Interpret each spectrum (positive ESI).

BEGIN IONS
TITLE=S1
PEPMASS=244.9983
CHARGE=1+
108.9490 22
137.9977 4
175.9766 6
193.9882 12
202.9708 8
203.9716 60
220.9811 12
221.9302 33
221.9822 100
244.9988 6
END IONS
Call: Likely inorganic or metal-containing ion. RT = 34 s

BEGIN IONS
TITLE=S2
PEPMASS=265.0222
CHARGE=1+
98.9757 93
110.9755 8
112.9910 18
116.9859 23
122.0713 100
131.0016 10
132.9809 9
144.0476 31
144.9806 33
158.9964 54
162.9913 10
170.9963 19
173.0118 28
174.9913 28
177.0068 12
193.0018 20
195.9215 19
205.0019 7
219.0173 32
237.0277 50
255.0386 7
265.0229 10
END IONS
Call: Probably not a sample metabolite as such: calcium adduct ion, CaC7H13O8+. RT = 42 s

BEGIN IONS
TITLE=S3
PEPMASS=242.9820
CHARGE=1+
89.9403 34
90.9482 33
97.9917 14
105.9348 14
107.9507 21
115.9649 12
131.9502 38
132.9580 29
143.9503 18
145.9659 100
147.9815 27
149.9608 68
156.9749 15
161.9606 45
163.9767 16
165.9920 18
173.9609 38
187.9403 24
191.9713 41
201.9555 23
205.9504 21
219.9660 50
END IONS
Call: Likely inorganic or metal-containing ion. RT = 47 s

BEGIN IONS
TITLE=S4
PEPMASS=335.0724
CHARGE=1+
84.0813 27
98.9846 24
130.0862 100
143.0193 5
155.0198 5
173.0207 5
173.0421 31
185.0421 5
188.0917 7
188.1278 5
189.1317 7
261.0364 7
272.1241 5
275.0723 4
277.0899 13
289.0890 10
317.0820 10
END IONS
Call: Fragments with one fitting formula: 130.0862 C6H12NO2+, 84.0813 C5H10N+. Formula: undetermined. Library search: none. RT = 40 s

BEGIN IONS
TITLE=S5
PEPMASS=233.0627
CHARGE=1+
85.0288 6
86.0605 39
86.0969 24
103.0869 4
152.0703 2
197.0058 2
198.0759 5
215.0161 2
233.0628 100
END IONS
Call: Formula: undetermined. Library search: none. RT = 39 s

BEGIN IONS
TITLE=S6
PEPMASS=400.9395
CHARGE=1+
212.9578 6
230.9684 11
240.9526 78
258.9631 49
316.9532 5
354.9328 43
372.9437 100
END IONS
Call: Likely inorganic or metal-containing ion. RT = 32 s

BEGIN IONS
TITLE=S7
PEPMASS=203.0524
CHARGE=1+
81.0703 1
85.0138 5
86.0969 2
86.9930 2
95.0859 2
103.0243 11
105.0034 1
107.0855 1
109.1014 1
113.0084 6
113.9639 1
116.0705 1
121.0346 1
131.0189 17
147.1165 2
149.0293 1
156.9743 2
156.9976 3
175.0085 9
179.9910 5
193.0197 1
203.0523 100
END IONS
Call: Ion formula probably C6H12NaO6+. A better scan would help confirm this. RT = 43 s

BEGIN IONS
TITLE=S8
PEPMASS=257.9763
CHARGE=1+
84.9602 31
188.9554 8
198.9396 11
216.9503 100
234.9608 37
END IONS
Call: Likely inorganic or metal-containing ion. RT = 33 s

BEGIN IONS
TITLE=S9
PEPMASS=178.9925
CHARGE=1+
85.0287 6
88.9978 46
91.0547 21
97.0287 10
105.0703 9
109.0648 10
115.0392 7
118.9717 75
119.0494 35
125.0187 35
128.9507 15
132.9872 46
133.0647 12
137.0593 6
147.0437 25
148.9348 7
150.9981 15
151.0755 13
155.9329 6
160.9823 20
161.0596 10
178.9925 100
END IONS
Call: Losses from the precursor: H2O to 160.9823, CO to 150.9981, CH2O2 to 132.9872, C2H4O2 to 118.9717. Formula: undetermined. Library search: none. RT = 45 s

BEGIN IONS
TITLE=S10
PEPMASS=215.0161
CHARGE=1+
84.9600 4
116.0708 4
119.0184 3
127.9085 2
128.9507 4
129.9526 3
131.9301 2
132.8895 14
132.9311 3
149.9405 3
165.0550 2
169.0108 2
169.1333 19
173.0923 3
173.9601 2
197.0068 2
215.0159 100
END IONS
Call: Losses from the precursor: H2O to 197.0068, CH2O2 to 169.0108. Assigned ions: 197.0068 C6H6NaO6+, 169.0108 C5H6NaO5+. Composition C6H8NaO7+; not identified further. RT = 42 s

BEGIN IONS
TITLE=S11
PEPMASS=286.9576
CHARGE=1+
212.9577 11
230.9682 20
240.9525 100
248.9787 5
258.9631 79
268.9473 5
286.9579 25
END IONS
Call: Likely inorganic or metal-containing ion. RT = 32 s

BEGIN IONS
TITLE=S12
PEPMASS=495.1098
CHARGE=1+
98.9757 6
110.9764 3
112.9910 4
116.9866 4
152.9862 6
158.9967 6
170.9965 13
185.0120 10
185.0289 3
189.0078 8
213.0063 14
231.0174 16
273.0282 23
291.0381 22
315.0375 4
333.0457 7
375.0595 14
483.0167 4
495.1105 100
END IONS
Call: Composition C17H28KO14+; not identified further. Another ion of the same compound would help confirm this. RT = 41 s

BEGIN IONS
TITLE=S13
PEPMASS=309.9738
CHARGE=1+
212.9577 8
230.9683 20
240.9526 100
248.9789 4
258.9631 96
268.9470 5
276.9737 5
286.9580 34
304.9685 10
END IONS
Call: Likely inorganic or metal-containing ion. RT = 33 s

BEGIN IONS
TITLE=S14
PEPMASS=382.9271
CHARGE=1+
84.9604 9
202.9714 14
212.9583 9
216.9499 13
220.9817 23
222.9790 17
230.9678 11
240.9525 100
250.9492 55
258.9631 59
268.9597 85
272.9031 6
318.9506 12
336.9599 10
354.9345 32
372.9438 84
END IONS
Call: Likely inorganic or metal-containing ion. RT = 33 s

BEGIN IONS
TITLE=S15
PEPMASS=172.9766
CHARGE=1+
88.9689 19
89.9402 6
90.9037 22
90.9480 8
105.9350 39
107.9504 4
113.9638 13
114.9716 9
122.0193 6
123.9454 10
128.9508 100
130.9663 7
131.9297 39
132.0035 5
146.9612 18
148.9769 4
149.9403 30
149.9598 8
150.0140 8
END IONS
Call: Likely inorganic or metal-containing ion. RT = 45 s

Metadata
Organism: Stachytarpheta cayennensis
Mass spectrometer: Q Exactive
Preparation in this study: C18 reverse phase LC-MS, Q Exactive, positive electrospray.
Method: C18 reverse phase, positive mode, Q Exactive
Material: plant
Latitude and longitude as deposited: 21.59 N, 157.96 W
Extract: methanol-water (4:1)
Study: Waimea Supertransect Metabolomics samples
